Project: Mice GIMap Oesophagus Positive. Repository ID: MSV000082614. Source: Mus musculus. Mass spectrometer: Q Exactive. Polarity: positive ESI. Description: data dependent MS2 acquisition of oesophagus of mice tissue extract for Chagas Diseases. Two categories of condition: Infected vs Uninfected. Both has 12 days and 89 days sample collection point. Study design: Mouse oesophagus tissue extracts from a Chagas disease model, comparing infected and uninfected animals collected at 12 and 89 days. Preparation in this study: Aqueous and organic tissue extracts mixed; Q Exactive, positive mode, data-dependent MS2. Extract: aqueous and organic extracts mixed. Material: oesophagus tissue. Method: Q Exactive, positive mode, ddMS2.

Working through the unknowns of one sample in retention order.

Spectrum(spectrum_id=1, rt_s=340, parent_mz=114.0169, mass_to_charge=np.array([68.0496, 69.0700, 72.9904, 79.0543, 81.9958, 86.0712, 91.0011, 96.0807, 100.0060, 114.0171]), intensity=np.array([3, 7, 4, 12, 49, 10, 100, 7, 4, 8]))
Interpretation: No confident match or formula.

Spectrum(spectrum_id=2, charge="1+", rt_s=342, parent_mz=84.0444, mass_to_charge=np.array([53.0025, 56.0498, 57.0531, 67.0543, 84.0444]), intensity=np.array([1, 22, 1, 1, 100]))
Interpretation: Ion C4H6NO+, likely [M+H]+ of C4H5NO; structure open. Estimated probability 0.80.
Peak assignments: 56.0498 = C3H6N+ (loss of CO); 84.0444 = C4H6NO+ precursor

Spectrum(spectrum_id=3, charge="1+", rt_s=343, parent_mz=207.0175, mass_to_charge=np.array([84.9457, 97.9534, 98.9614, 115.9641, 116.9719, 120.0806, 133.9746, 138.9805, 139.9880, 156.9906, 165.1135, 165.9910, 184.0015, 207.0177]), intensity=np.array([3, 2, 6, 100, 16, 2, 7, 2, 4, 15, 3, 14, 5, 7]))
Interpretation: Likely inorganic or metal-containing ion. Estimated probability 0.80.
